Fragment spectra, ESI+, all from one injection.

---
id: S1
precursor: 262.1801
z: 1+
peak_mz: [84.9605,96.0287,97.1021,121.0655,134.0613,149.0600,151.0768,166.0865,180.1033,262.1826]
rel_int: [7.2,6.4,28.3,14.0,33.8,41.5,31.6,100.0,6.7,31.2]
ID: C16H24NO2+; most likely C16H23NO2 as [M+H]+. No structure assigned. Elutes at 7.4 min.
Ranked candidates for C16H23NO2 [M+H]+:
- N-cycloheptyl-4-ethoxybenzamide, CCOc1ccc(C(=O)NC2CCCCCC2)cc1, p=10%
- N-cycloheptyl-2-(2-methoxyphenyl)acetamide, COc1ccccc1CC(=O)NC1CCCCCC1, p=3%
- something else, p=87%
Peak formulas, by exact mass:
- 97.1021 C7H13+
- 121.0655 C8H9O+
- 149.0600 C9H9O2+
- 166.0865 C9H12NO2+ (loss of C7H12)
- 262.1826 C16H24NO2+ precursor

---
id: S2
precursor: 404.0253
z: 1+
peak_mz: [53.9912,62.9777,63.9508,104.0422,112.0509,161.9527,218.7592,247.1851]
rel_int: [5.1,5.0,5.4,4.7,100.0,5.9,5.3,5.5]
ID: [M+H]+ of C9H15N3O11P2; best candidate, uncertain: Cytidine 5'-diphosphate, N=c1ccn(C2OC(COP(=O)(O)OP(=O)(O)O)C(O)C2O)c(O)n1. Elutes at 3.2 min.
Ranked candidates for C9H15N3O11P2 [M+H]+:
- Cytidine 5'-diphosphate, N=c1ccn(C2OC(COP(=O)(O)OP(=O)(O)O)C(O)C2O)c(O)n1, p=61%
- Nc1ccn(C2OC(C(O)P(=O)(O)O)C(OP(=O)(O)O)C2O)c(=O)n1, p=4%
- something else, p=35%
Peak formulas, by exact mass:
- 112.0509 C4H6N3O+

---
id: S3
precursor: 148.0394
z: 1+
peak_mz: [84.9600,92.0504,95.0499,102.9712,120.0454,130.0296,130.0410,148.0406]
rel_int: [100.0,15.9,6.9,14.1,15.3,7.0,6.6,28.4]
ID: C8H6NO2+; most likely C8H5NO2 as [M+H]+. No structure assigned. Much of the strong signal is not assigned to this ion. Elutes at 5.3 min.

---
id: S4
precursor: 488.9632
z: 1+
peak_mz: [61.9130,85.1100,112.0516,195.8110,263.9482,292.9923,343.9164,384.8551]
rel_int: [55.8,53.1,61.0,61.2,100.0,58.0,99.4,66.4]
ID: Likely inorganic or metal-containing ion. Elutes at 13.0 min.

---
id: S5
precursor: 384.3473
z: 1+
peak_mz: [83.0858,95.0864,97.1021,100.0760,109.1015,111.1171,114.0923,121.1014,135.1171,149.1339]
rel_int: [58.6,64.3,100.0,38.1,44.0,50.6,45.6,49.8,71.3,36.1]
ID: C23H46NO3+; most likely C23H45NO3 as [M+H]+. No structure assigned. Elutes at 10.8 min.
Ranked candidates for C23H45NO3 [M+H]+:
- 23-amino-23-oxotricosanoic acid, NC(=O)CCCCCCCCCCCCCCCCCCCCCC(=O)O, p=14%
- something else, p=86%
Peak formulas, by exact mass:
- 83.0858 C6H11+
- 95.0864 C7H11+
- 97.1021 C7H13+
- 100.0760 C5H10NO+
- 109.1015 C8H13+
- 111.1171 C8H15+
- 114.0923 C6H12NO+
- 121.1014 C9H13+
- 135.1171 C10H15+

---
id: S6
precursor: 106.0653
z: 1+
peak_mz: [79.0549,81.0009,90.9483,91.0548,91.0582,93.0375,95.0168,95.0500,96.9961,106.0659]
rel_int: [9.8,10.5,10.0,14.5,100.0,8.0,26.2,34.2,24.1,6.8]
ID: Ion formula probably C7H8N+. A better scan would help confirm this. Much of the strong signal is not assigned to this ion. Elutes at 1.2 min.

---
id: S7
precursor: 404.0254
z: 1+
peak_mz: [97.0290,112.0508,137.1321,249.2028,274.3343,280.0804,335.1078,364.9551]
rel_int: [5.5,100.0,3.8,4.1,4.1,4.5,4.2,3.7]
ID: [M+H]+ of C9H15N3O11P2; best candidate, uncertain: Cytidine 5'-diphosphate, N=c1ccn(C2OC(COP(=O)(O)OP(=O)(O)O)C(O)C2O)c(O)n1. Elutes at 1.9 min.
Ranked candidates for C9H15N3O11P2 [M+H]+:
- Cytidine 5'-diphosphate, N=c1ccn(C2OC(COP(=O)(O)OP(=O)(O)O)C(O)C2O)c(O)n1, p=61%
- something else, p=39%
Peak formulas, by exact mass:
- 97.0290 C5H5O2+
- 112.0508 C4H6N3O+

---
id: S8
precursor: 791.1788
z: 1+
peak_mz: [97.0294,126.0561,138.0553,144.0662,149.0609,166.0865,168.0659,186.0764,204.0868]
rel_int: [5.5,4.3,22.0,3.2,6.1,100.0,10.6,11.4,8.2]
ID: Fragments with one fitting formula: 168.0659 C8H10NO3+, 166.0865 C9H12NO2+, 138.0553 C7H8NO2+. Elutes at 1.2 min.

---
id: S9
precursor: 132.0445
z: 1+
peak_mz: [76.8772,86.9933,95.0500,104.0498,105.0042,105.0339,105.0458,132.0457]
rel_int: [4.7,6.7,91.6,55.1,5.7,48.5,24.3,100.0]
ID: C8H6NO+; most likely C8H5NO as [M+H]+. No structure assigned. Elutes at 5.4 min.

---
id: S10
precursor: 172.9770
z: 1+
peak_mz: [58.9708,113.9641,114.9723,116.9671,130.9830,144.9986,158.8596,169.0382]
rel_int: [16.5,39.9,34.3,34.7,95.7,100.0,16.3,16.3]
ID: Likely inorganic or metal-containing ion. Elutes at 6.1 min.

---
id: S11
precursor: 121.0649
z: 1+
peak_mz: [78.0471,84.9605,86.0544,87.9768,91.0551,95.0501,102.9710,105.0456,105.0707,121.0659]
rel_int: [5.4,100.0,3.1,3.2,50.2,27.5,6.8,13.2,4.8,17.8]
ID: Composition C8H9O+; not identified further. Possibly formed in the source. Much of the strong signal is not assigned to this ion. Elutes at 1.2 min.

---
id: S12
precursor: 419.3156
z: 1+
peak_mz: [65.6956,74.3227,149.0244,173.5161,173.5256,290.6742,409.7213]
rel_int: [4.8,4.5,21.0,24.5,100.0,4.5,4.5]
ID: Composition C26H43O4+; not identified further. A better scan would help confirm this. Much of the strong signal is not assigned to this ion. Elutes at 2.3 min.

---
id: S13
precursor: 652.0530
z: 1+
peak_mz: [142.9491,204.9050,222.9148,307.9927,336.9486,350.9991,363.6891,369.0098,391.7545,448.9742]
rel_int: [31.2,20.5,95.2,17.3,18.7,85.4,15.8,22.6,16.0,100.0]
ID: Likely inorganic or metal-containing ion. Elutes at 0.9 min.

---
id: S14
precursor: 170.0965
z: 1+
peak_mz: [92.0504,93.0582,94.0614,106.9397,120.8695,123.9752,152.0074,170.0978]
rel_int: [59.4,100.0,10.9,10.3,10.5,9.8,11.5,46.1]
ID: Composition C12H12N+; not identified further. Class: Benzene and substituted derivatives. A better scan would help confirm this. Elutes at 5.3 min.
Peak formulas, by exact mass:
- 92.0504 C6H6N+ (loss of C6H6)
- 93.0582 C6H7N+•
- 170.0978 C12H12N+ precursor

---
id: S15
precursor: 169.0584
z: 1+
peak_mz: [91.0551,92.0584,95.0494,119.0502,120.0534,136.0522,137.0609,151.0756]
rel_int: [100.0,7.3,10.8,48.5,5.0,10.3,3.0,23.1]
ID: Not annotated. Elutes at 4.0 min.

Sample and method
Instrument: Thermo Fusion
Sample: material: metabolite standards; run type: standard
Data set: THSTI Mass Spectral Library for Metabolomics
